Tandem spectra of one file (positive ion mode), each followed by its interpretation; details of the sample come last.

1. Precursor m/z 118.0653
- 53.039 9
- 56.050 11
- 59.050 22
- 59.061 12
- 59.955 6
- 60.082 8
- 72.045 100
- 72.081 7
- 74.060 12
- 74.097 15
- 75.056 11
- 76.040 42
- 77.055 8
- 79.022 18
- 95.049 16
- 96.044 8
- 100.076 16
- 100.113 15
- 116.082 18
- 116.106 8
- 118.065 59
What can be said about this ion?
Tentative composition C8H8N+. This spectrum alone may not be enough to confirm it. Some main peaks are unassigned, so the spectrum may be mixed. tR 22.3 min.

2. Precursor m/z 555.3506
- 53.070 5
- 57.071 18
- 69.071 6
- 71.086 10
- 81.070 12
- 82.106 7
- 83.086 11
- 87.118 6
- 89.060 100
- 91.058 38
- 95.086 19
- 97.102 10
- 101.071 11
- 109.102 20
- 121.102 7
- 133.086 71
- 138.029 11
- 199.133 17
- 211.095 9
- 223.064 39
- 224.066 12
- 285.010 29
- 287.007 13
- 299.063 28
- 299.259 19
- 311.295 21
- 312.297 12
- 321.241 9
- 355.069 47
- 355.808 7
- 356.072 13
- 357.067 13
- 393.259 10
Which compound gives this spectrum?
Tentative composition C26H47N6O7+. This spectrum alone may not be enough to confirm it. tR 22.2 min.
Peak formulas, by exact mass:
57.071: C4H9+
69.071: C5H9+
71.086: C5H11+
81.070: C6H9+
83.086: C6H11+
95.086: C7H11+
97.102: C7H13+
101.071: C4H9N2O+
109.102: C8H13+
121.102: C9H13+
199.133: C11H19O3+
211.095: C7H11N6O2+
223.064: C14H9NO2+•
299.063: C10H11N4O7+
299.259: C18H35O3+
311.295: C20H39O2+
321.241: C16H29N6O+

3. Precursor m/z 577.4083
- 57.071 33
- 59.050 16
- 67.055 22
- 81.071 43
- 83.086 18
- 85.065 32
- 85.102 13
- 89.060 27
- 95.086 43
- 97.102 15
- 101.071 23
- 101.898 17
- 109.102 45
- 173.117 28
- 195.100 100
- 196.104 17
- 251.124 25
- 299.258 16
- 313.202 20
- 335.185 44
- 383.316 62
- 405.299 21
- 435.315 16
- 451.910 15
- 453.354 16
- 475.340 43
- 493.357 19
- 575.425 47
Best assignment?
Likely formula C32H58O7 ([M+Na]+, ion C32H58NaO7+). This ion alone may not settle the call. tR 22.3 min.
Peak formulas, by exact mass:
57.071: C4H9+
59.050: C3H7O+
67.055: C5H7+
81.071: C6H9+
83.086: C6H11+
85.065: C5H9O+
85.102: C6H13+
95.086: C7H11+
97.102: C7H13+
109.102: C8H13+
173.117: C9H17O3+
195.100: C9H16NaO3+
299.258: C18H35O3+
313.202: C17H29O5+
383.316: C23H43O4+
405.299: C23H42NaO4+
475.340: C27H48NaO5+

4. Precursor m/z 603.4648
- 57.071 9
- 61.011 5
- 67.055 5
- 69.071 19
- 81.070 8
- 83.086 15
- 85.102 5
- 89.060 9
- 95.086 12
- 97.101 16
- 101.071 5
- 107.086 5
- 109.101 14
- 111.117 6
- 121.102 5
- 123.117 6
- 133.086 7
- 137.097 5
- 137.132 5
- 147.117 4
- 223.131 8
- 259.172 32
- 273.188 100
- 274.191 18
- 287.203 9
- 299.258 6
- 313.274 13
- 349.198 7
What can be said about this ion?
Small ions: 133.086 C6H13O3+, 123.117 C9H15+, 111.117 C8H15+, 109.101 C8H13+, 101.071 C4H9N2O+, 97.101 C7H13+, 95.086 C7H11+, 89.060 C4H9O2+, 81.070 C6H9+. No confident formula. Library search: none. tR 22.3 min.

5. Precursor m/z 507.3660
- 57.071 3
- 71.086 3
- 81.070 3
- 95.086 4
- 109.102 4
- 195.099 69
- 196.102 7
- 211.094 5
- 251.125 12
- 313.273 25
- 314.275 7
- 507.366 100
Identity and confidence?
Tentative composition C28H52NaO6+. tR 22.4 min.
Peak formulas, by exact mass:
57.071: C4H9+
71.086: C5H11+
81.070: C6H9+
95.086: C7H11+
109.102: C8H13+
195.099: C9H16NaO3+
211.094: C9H16NaO4+
251.125: C12H20NaO4+
313.273: C19H37O3+
507.366: C28H52NaO6+ precursor

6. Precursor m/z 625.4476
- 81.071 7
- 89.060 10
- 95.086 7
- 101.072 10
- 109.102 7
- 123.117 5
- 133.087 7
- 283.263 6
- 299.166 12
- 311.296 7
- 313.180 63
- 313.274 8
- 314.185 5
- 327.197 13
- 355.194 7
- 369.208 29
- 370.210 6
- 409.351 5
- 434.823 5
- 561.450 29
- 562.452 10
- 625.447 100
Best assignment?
Small ions: 133.087 C6H13O3+, 123.117 C9H15+, 101.072 C4H9N2O+, 95.086 C7H11+. No confident formula. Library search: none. tR 22.3 min.

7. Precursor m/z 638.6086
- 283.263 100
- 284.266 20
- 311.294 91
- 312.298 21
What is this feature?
Tentative composition C40H80NO4+. tR 22.3 min.
Peak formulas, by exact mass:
283.263: C18H35O2+
311.294: C20H39O2+

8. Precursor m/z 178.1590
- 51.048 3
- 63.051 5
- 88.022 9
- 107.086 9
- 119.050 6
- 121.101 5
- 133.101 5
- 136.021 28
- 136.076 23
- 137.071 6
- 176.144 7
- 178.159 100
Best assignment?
Tentative composition C12H20N+. This spectrum alone may not be enough to confirm it. tR 22.2 min.

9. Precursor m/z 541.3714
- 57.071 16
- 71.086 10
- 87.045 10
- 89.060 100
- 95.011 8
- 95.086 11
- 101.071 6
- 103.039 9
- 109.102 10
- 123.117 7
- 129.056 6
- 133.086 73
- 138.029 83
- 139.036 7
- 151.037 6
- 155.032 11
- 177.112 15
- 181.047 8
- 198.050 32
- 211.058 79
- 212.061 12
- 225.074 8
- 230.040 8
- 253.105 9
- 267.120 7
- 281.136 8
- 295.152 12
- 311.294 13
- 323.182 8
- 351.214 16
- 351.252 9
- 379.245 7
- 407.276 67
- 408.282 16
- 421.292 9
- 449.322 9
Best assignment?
Small ions: 133.086 C6H13O3+, 123.117 C9H15+, 109.102 C8H13+, 103.039 C4H7O3+, 101.071 C4H9N2O+, 95.086 C7H11+, 89.060 C4H9O2+, 87.045 C4H7O2+, 71.086 C5H11+. No confident formula. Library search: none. tR 22.2 min.

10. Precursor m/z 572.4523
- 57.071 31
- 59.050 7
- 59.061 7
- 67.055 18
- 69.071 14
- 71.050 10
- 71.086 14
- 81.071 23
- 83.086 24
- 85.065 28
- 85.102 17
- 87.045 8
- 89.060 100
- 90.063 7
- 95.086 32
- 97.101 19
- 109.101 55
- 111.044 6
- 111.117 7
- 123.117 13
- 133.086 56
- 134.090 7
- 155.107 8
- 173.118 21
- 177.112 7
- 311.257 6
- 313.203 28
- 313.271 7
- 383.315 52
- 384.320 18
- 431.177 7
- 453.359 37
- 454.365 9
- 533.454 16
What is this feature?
Tentative composition C32H62NO7+. tR 22.3 min.
Peak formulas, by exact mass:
57.071: C4H9+
59.050: C3H7O+
67.055: C5H7+
69.071: C5H9+
71.050: C4H7O+
71.086: C5H11+
81.071: C6H9+
83.086: C6H11+
85.065: C5H9O+
85.102: C6H13+
87.045: C4H7O2+
95.086: C7H11+
97.101: C7H13+
109.101: C8H13+
111.044: C6H7O2+
111.117: C8H15+
123.117: C9H15+
155.107: C9H15O2+
173.118: C9H17O3+
453.359: C27H49O5+

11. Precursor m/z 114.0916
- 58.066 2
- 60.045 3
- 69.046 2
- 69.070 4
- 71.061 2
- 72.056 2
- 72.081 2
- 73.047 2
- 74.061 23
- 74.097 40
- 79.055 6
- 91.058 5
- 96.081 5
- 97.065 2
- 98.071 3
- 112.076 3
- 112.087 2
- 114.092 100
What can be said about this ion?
Tentative composition C6H12NO+. tR 22.1 min.
Peak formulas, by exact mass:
58.066: C3H8N+ (C3H4O lost)
60.045: C2H6NO+ (C4H6 lost)
69.070: C5H9+ (CH3NO lost)
72.081: C4H10N+ (C2H2O lost)
74.061: C3H8NO+ (C3H4 lost)
79.055: C6H7+ (H2O + NH3 lost)
96.081: C6H10N+ (H2O lost)
97.065: C6H9O+ (NH3 lost)

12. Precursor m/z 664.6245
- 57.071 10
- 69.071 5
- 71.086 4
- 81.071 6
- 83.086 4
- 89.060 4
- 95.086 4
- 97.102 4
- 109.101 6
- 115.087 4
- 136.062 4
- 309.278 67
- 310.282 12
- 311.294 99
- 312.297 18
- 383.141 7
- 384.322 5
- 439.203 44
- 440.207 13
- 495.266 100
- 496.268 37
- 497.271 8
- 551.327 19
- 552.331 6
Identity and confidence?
Likely formula C42H82NO4 ([M]+, ion C42H82NO4+). Some main peaks are unassigned, so the spectrum may be mixed. tR 22.4 min.

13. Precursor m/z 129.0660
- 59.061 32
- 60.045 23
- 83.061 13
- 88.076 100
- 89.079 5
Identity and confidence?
Composition C5H9N2O2+; not identified further. Some main peaks are unassigned, so the spectrum may be mixed. tR 22.4 min.

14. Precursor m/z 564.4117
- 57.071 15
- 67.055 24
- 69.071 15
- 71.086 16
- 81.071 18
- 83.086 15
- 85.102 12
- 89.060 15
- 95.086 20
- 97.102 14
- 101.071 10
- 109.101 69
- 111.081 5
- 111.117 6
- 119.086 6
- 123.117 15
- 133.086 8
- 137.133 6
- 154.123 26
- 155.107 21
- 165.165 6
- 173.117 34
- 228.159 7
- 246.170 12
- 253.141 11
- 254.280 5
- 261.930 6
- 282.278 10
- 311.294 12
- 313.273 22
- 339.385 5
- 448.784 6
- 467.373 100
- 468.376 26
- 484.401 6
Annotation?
Candidate ion formulas, none certain: C29H58NO9+, score 0.51. Under C29H58NO9+: fragments: 484.401 C28H54NO5+, 467.373 C28H51O5+, 313.273 C19H37O3+, 246.170 C12H24NO4+, 228.159 C12H22NO3+, 173.117 C9H17O3+, 165.165 C12H21+, 155.107 C9H15O2+, 154.123 C9H16NO+, 137.133 C10H17+, 133.086 C6H13O3+, 123.117 C9H15+, 119.086 C9H11+, 111.117 C8H15+, 111.081 C7H11O+, 109.101 C8H13+, 97.102 C7H13+, 95.086 C7H11+, 89.060 C4H9O2+, 85.102 C6H13+, 83.086 C6H11+, 81.071 C6H9+, 71.086 C5H11+, 69.071 C5H9+, 67.055 C5H7+, 57.071 C4H9+. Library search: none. tR 22.4 min.

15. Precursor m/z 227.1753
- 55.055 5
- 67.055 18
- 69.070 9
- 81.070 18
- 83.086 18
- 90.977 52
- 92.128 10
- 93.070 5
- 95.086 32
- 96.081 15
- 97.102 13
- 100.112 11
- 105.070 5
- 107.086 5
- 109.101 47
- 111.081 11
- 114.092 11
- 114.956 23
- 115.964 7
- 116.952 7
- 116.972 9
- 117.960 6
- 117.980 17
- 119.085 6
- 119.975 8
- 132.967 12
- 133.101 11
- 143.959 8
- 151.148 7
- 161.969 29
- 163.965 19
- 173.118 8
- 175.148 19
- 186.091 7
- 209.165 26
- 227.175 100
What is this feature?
Tentative composition C12H23N2O2+. tR 22.3 min.
Peak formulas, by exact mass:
55.055: C4H7+
67.055: C5H7+
69.070: C5H9+
81.070: C6H9+
83.086: C6H11+
93.070: C7H9+
95.086: C7H11+
96.081: C6H10N+
97.102: C7H13+
100.112: C6H14N+
105.070: C8H9+
107.086: C8H11+
109.101: C8H13+
111.081: C7H11O+
114.092: C6H12NO+
119.085: C9H11+
133.101: C10H13+ (C2H10N2O2 lost)
151.148: C11H19+ (CH4N2O2 lost)
209.165: C12H21N2O+ (H2O lost)
227.175: C12H23N2O2+ precursor

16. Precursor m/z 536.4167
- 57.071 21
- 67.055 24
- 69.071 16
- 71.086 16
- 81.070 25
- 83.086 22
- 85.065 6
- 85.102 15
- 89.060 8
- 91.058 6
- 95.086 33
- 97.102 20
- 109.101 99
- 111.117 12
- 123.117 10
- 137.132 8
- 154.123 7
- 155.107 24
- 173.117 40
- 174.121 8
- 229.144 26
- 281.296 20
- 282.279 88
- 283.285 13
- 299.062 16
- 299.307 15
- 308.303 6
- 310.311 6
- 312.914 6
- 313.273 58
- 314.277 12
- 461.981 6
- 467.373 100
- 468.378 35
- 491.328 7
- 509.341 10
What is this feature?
Small ions: 173.117 C9H17O3+, 155.107 C9H15O2+, 154.123 C9H16NO+, 137.132 C10H17+, 123.117 C9H15+, 111.117 C8H15+, 109.101 C8H13+, 97.102 C7H13+, 95.086 C7H11+, 89.060 C4H9O2+, 83.086 C6H11+, 81.070 C6H9+. No confident formula. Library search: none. tR 22.4 min.

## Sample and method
Species: Streptomyces nojiriensis
Acquired on: Q Exactive HF
Study design: Test upload of LC-MS data from Streptomyces nojiriensis, strain JCM3382, with three runs that appear to be replicates.
Sample: strain: JCM3382
Dataset: Test upload 20210730 test Data set
